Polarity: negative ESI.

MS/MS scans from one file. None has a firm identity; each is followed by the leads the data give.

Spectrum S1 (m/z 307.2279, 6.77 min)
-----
261.2228 [25] <C18H29O->
289.2174 [85] <C19H29O2->
307.2280 [1000] <precursor>
-----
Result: Composition C19H31O3-; not identified further. Confidence 1.00.

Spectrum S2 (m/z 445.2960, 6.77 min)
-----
307.2280 [386] <C19H31O3->
308.2313 [77]
445.2961 [1000] <precursor>
-----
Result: Best ion formula, uncertain: C27H41O5-. Confidence 0.83.

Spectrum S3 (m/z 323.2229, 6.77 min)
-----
96.9601 [384]
249.2227 [198] <C17H29O->
279.2332 [202] <C18H31O2->
323.2231 [1000] <precursor>
-----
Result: Ion C19H31O4-, likely [M-H]- of C19H32O4; structure open. Confidence 0.87.
Chance of each structure for C19H32O4 [M-H]-: 0.29 Protolichesterinic acid, C=C1C(=O)OC(CCCCCCCCCCCCC)C1C(=O)O | 0.06 2-methylidene-3-[(Z)-tetradec-5-enyl]butanedioic acid, C=C(C(=O)O)C(CCCCC=CCCCCCCCC)C(=O)O | 0.65 not listed

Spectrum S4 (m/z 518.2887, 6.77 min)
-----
152.9960 [105] <C3H6O5P->
279.2330 [690] <C18H31O2->
518.2889 [1000] <precursor>
-----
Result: Ion C25H45NO8P-, likely [M-H]- of C25H46NO8P; structure open. Likely class: Glycerophospholipids. Confidence 0.97.
Chance of each structure for C25H46NO8P [M-H]-: 0.42 CCCCCC=CCC=CCCCCCCCC(=O)OCC(O)COP(=O)(O)OCCNC(C)=O | 0.04 CCCCCC=CCC=CCCCCCCCC(=O)OC(CO)COP(=O)(O)OCCNC(C)=O (in silico) | 0.54 not listed

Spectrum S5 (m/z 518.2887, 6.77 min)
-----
152.9957 [97] <C3H6O5P->
279.2331 [808] <C18H31O2->
518.2894 [1000] <precursor>
-----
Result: Ion C25H45NO8P-, likely [M-H]- of C25H46NO8P; structure open. Likely class: Glycerophospholipids. Confidence 0.97.
Chance of each structure for C25H46NO8P [M-H]-: 0.42 CCCCCC=CCC=CCCCCCCCC(=O)OCC(O)COP(=O)(O)OCCNC(C)=O | 0.04 CCCCCC=CCC=CCCCCCCCC(=O)OC(CO)COP(=O)(O)OCCNC(C)=O (in silico) | 0.54 not listed

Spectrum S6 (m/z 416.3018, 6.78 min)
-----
134.0459 [19] <C4H8NO4->
253.2537 [81] <C17H33O->
299.2591 [61] <C18H35O3->
340.2857 [73] <C20H38NO3->
416.3018 [1000] <precursor>
-----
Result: Best ion formula, uncertain: C22H42NO6-. Confidence 0.65.

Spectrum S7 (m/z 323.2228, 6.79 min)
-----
249.2223 [127] <C17H29O->
279.2330 [185] <C18H31O2->
323.2231 [1000] <precursor>
-----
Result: Ion C19H31O4-, likely [M-H]- of C19H32O4; structure open. Confidence 0.98.

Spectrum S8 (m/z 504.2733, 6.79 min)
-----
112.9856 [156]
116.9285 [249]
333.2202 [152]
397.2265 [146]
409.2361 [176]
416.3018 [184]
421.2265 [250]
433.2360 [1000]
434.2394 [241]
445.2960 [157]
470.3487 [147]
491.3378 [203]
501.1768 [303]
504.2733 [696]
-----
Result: Composition C24H43NO8P-; not identified further. A better scan would help confirm this.
